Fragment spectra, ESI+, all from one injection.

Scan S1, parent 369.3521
69.070[4] "C5H9+"; 71.086[3] "C5H11+"; 81.070[7] "C6H9+"; 83.086[5] "C6H11+"; 95.086[11] "C7H11+"; 109.101[6] "C8H13+"; 119.085[4] "C9H11+"; 123.117[4] "C9H15+"; 128.143[14]; 135.117[7] "C10H15+"; 147.117[7] "C11H15+"; 149.132[4] "C11H17+"; 161.132[19] "C12H17+"; 175.149[6] "C13H19+"; 189.164[6] "C14H21+"; 196.170[5]; 203.180[15] "C15H23+"; 213.196[12]; 215.180[5] "C16H23+"; 257.226[4] "C19H29+"; 287.272[4]; 369.352[100] "precursor"
Which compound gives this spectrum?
[M+H-H2O]+ of C27H46O; a weak lead is Cholesterol, CC(C)CCCC(C)C1CCC2C3CC=C4CC(O)CCC4(C)C3CCC12C or something close to it. Likely class: Steroids and steroid derivatives.
Possible structures (probability): Cholesterol, CC(C)CCCC(C)C1CCC2C3CC=C4CC(O)CCC4(C)C3CCC12C as [M+H-H2O]+, p=24% | 5-beta-cholestan-3-beta,6-beta-diol, CC(C)CCCC(C)C1CCC2C3CC(O)C4CC(O)CCC4(C)C3CCC12C as [M+H-2H2O]+, p=7% | 5alpha-Hydroxycholesterol, CC(C)CCCC(C)C1CCC2C3CCC4(O)CC(O)CCC4(C)C3CCC12C as [M+H-2H2O]+, p=5% | CCCCCCC(C)C1CCC2C3CC=C4CC(O)CCC4(C)C3CCC12C as [M+H-H2O]+, p=4% | 5beta-cholestane-3alpha,7alpha-diol, CC(C)CCCC(C)C1CCC2C3C(O)CC4CC(O)CCC4(C)C3CCC12C as [M+H-2H2O]+, p=4% | not listed, p=56%

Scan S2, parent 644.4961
59.050[8] "C3H7O+"; 89.060[100] "C4H9O2+"; 113.090[7]; 133.086[93] "C6H13O3+"; 177.113[35] "C8H17O4+"; 324.937[8]; 459.274[10]
Best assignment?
Likely formula C32H66O11 ([M+NH4]+, ion C32H70NO11+). Likely class: Organooxygen compounds.
Possible structures for C32H66O11 [M+NH4]+ (probability): CCCCCCCCCCCCOCCOCCOCCOCCOCCOCCOCCOCCOCCOCCO, p=37% | CC(C)CC(C)CC(CC(C)C)OCCOCCOCCOCCOCCOCCOCCOCCOCCOCCO, p=6% | CCCCCCCCCCC(C)OCCOCCOCCOCCOCCOCCOCCOCCOCCOCCO (in silico), p=4% | not listed, p=53%

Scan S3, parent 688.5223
89.060[100] "C4H9O2+"; 133.086[92] "C6H13O3+"; 177.113[27] "C8H17O4+"; 278.186[11]; 364.026[11]; 473.098[13]; 503.305[13] "C22H47O12+"; 666.513[13]
Identity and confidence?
Likely formula C34H70O12 ([M+NH4]+, ion C34H74NO12+). Likely class: Organooxygen compounds.
Possible structures for C34H70O12 [M+NH4]+ (probability): CCCCCCCCCCCCOCCOCCOCCOCCOCCOCCOCCOCCOCCOCCOCCO, p=36% | CCCCCCCCCCC(C)OCCOCCOCCOCCOCCOCCOCCOCCOCCOCCOCCO (in silico), p=4% | not listed, p=60%

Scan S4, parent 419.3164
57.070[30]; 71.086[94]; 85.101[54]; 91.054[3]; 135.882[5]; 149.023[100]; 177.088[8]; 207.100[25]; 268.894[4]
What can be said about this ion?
Ranked ion formulas (unconfirmed): C26H43O4+ (score 0.83, explains 74%). Top candidate: [M+H]+ of C26H42O4. Under C26H43O4+: peaks explained: 149.023 C8H5O3+, 85.101 C6H13+, 71.086 C5H11+, 57.070 C4H9+. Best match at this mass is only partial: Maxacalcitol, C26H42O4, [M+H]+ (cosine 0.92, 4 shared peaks).

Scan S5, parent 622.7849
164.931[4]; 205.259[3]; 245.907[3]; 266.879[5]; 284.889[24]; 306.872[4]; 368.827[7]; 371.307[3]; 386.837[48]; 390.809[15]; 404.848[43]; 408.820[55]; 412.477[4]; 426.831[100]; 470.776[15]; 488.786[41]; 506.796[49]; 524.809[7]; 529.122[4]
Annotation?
Reads as inorganic or metal-containing ion.

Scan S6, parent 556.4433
50.962[5]; 89.060[96] "C4H9O2+"; 133.086[100] "C6H13O3+"; 177.112[40] "C8H17O4+"; 330.876[7]; 371.229[70] "C16H35O9+"
Best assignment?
Likely Octaethylene glycol monododecyl ether, CCCCCCCCCCCCOCCOCCOCCOCCOCCOCCOCCOCCO or a close isomer (C28H58O9, [M+NH4]+). Likely class: Organooxygen compounds.
Possible structures for C28H58O9 [M+NH4]+ (probability): Octaethylene glycol monododecyl ether, CCCCCCCCCCCCOCCOCCOCCOCCOCCOCCOCCOCCO, p=75% | not listed, p=25%

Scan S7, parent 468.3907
89.060[77]; 114.860[5]; 133.086[82]; 140.050[6]; 177.113[25]; 193.176[5]; 283.176[100] "C12H27O7+"
Best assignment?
Likely formula C24H50O7 ([M+NH4]+, ion C24H54NO7+). Likely class: Organooxygen compounds.
Possible structures for C24H50O7 [M+NH4]+ (probability): Hexaethylene glycol monododecyl ether, CCCCCCCCCCCCOCCOCCOCCOCCOCCOCCO, p=15% | CCCCCCCCCCC(C)OCCOCCOCCOCCOCCOCCO (in silico), p=5% | CCCCCCCC(CCCC)OCCOCCOCCOCCOCCOCCO, p=4% | not listed, p=76%

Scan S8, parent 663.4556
113.036[4]; 162.098[4]; 225.113[4]; 439.203[6] "C26H32O4P+"; 441.420[5]; 495.266[100] "C30H40O4P+"; 551.329[69] "C34H48O4P+"; 607.393[40] "C38H56O4P+"
Identity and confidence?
Likely Tris(2,4-di-tert-butylphenyl)phosphate, CC(C)(C)c1ccc(OP(=O)(Oc2ccc(C(C)(C)C)cc2C(C)(C)C)Oc2ccc(C(C)(C)C)cc2C(C)(C)C)c(C(C)(C)C)c1 (C42H63O4P, [M+H]+). Likely class: Organic phosphoric acids and derivatives.
Possible structures for C42H63O4P [M+H]+ (probability): Tris(2,4-di-tert-butylphenyl)phosphate, CC(C)(C)c1ccc(OP(=O)(Oc2ccc(C(C)(C)C)cc2C(C)(C)C)Oc2ccc(C(C)(C)C)cc2C(C)(C)C)c(C(C)(C)C)c1, p=80% | tris(3,5-ditert-butylphenyl) phosphate, CC(C)(C)c1cc(OP(=O)(Oc2cc(C(C)(C)C)cc(C(C)(C)C)c2)Oc2cc(C(C)(C)C)cc(C(C)(C)C)c2)cc(C(C)(C)C)c1, p=4% | not listed, p=16%

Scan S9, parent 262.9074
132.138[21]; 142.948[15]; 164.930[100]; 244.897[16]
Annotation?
Reads as inorganic or metal-containing ion.

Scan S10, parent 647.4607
57.070[5] "C4H9+"; 71.086[4] "C5H11+"; 79.018[3]; 85.101[4] "C6H13+"; 97.102[3] "C7H13+"; 157.117[3]; 180.233[3]; 243.951[3]; 326.222[3]; 431.023[3]; 441.292[6]; 647.460[100] "precursor"
Which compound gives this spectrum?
Best ion formula, uncertain: C42H64O3P+.
Possible structures for C42H63O3P [M+H]+ (probability): Irgafos 168, CC(C)(C)c1ccc(OP(Oc2ccc(C(C)(C)C)cc2C(C)(C)C)Oc2ccc(C(C)(C)C)cc2C(C)(C)C)c(C(C)(C)C)c1, p=30% | tris[2-(2-ethylhexyl)phenyl] phosphite, CCCCC(CC)Cc1ccccc1OP(Oc1ccccc1CC(CC)CCCC)Oc1ccccc1CC(CC)CCCC, p=8% | CCC(Cc1ccc(OP(=O)(Oc2ccc(CC(CC)C(C)(C)C)cc2)c2ccc(CC(CC)C(C)(C)C)cc2)cc1)C(C)(C)C, p=6% | tris[4-(6-methylheptyl)phenyl] phosphite, CC(C)CCCCCc1ccc(OP(Oc2ccc(CCCCCC(C)C)cc2)Oc2ccc(CCCCCC(C)C)cc2)cc1, p=5% | tris(4-octylphenyl) phosphite, CCCCCCCCc1ccc(OP(Oc2ccc(CCCCCCCC)cc2)Oc2ccc(CCCCCCCC)cc2)cc1, p=4% | not listed, p=47%

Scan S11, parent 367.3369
56.054[3]; 71.079[3]; 74.898[3]; 81.070[4] "C6H9+"; 83.085[3] "C6H11+"; 95.086[7] "C7H11+"; 108.122[3]; 111.117[4] "C8H15+"; 125.133[4] "C9H17+"; 131.085[3] "C10H11+"; 135.117[4] "C10H15+"; 135.940[3]; 145.101[14] "C11H13+"; 159.117[19] "C12H15+"; 190.861[3]; 199.149[5] "C15H19+"; 254.203[5] "C19H26+•"; 261.032[4]; 367.336[100] "precursor"
What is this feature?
Best ion formula, uncertain: C27H43+.

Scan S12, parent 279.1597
57.070[4] "C4H9+"; 149.024[100] "C8H5O3+"
What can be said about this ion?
Likely formula C16H22O4 ([M+H]+, ion C16H23O4+). Likely class: Benzene and substituted derivatives.
Possible structures for C16H22O4 [M+H]+ (probability): Diisobutyl phthalate, CC(C)COC(=O)c1ccccc1C(=O)OCC(C)C, p=30% | Dibutyl phthalate, CCCCOC(=O)c1ccccc1C(=O)OCCCC, p=9% | Octyl hydrogen phthalate, CCCCCCCCOC(=O)c1ccccc1C(=O)O, p=9% | not listed, p=52%

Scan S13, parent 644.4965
89.060[100] "C4H9O2+"; 123.029[7] "C3H7O5+"; 133.086[97] "C6H13O3+"; 177.112[44] "C8H17O4+"; 200.882[7]; 459.280[33] "C20H43O11+"
Identity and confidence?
Likely formula C32H66O11 ([M+NH4]+, ion C32H70NO11+). Likely class: Organooxygen compounds.
Possible structures for C32H66O11 [M+NH4]+ (probability): CCCCCCCCCCCCOCCOCCOCCOCCOCCOCCOCCOCCOCCOCCO, p=37% | CC(C)CC(C)CC(CC(C)C)OCCOCCOCCOCCOCCOCCOCCOCCOCCOCCO, p=6% | CCCCCCCCCCC(C)OCCOCCOCCOCCOCCOCCOCCOCCOCCOCCO (in silico), p=4% | not listed, p=53%

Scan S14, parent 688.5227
89.060[79] "C4H9O2+"; 112.150[9]; 124.864[9]; 127.093[9]; 131.073[9]; 133.086[100] "C6H13O3+"; 177.113[45] "C8H17O4+"
What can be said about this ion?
Likely formula C34H70O12 ([M+NH4]+, ion C34H74NO12+). Likely class: Organooxygen compounds.
Possible structures for C34H70O12 [M+NH4]+ (probability): CCCCCCCCCCCCOCCOCCOCCOCCOCCOCCOCCOCCOCCOCCOCCO, p=36% | CCCCCCCCCCC(C)OCCOCCOCCOCCOCCOCCOCCOCCOCCOCCOCCO (in silico), p=4% | not listed, p=60%

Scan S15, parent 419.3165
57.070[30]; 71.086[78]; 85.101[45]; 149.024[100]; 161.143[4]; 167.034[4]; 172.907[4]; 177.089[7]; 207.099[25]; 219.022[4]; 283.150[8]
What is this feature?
Ranked ion formulas (unconfirmed): C26H43O4+ (score 0.79, explains 66%). Top candidate: [M+H]+ of C26H42O4. Under C26H43O4+: fragment formulas: 149.024 C8H5O3+, 85.101 C6H13+, 71.086 C5H11+, 57.070 C4H9+. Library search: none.

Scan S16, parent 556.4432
89.060[71] "C4H9O2+"; 133.086[100] "C6H13O3+"; 177.113[36] "C8H17O4+"; 371.227[60] "C16H35O9+"; 500.037[6]
Identity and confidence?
Likely Octaethylene glycol monododecyl ether, CCCCCCCCCCCCOCCOCCOCCOCCOCCOCCOCCOCCO or a close isomer (C28H58O9, [M+NH4]+). Likely class: Organooxygen compounds.
Possible structures for C28H58O9 [M+NH4]+ (probability): Octaethylene glycol monododecyl ether, CCCCCCCCCCCCOCCOCCOCCOCCOCCOCCOCCOCCO, p=75% | not listed, p=25%

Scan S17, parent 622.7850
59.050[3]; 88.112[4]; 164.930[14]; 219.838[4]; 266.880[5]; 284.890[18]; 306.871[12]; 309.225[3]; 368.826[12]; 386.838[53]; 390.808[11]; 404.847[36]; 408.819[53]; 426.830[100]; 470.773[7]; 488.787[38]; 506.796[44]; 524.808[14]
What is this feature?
Reads as inorganic or metal-containing ion.

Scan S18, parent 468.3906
57.070[4] "C4H9+"; 89.060[76]; 133.086[70]; 177.112[34]; 283.175[100] "C12H27O7+"; 364.104[6]
Best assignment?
Likely formula C24H50O7 ([M+NH4]+, ion C24H54NO7+). Likely class: Organooxygen compounds.
Possible structures for C24H50O7 [M+NH4]+ (probability): Hexaethylene glycol monododecyl ether, CCCCCCCCCCCCOCCOCCOCCOCCOCCOCCO, p=15% | CCCCCCCCCCC(C)OCCOCCOCCOCCOCCOCCO (in silico), p=5% | CCCCCCCC(CCCC)OCCOCCOCCOCCOCCOCCO, p=4% | not listed, p=76%

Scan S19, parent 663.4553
59.049[4] "C3H7O+"; 179.834[4]; 370.343[4]; 439.204[8] "C26H32O4P+"; 495.267[100] "C30H40O4P+"; 551.328[91] "C34H48O4P+"; 607.393[44] "C38H56O4P+"; 663.451[8] "precursor"
What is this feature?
Likely Tris(2,4-di-tert-butylphenyl)phosphate, CC(C)(C)c1ccc(OP(=O)(Oc2ccc(C(C)(C)C)cc2C(C)(C)C)Oc2ccc(C(C)(C)C)cc2C(C)(C)C)c(C(C)(C)C)c1 (C42H63O4P, [M+H]+). Likely class: Organic phosphoric acids and derivatives.
Possible structures for C42H63O4P [M+H]+ (probability): Tris(2,4-di-tert-butylphenyl)phosphate, CC(C)(C)c1ccc(OP(=O)(Oc2ccc(C(C)(C)C)cc2C(C)(C)C)Oc2ccc(C(C)(C)C)cc2C(C)(C)C)c(C(C)(C)C)c1, p=80% | tris(3,5-ditert-butylphenyl) phosphate, CC(C)(C)c1cc(OP(=O)(Oc2cc(C(C)(C)C)cc(C(C)(C)C)c2)Oc2cc(C(C)(C)C)cc(C(C)(C)C)c2)cc(C(C)(C)C)c1, p=4% | not listed, p=16%

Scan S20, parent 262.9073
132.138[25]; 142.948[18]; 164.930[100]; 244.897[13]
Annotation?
Reads as inorganic or metal-containing ion.

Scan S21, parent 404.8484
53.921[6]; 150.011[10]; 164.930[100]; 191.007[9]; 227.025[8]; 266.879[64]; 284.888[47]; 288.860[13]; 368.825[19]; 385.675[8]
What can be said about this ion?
Reads as inorganic or metal-containing ion.

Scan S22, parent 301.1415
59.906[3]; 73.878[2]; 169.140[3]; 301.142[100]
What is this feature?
Best ion formula, uncertain: C16H22NaO4+.

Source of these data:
Sample origin: Homo sapiens
Mass spectrometer: Thermo Q Exactive Orbitrap
Preparation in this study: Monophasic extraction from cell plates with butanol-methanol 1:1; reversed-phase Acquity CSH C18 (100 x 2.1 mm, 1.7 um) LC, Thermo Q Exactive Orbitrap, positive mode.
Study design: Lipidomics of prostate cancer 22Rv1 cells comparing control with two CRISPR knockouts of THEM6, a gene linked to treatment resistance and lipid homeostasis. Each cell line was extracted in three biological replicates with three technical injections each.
Run details: strain: 22Rv1; extract: butanol-methanol 1:1; material: prostate cancer cells; genotype: THEM6 knockout 2 (CRISPR)
Study: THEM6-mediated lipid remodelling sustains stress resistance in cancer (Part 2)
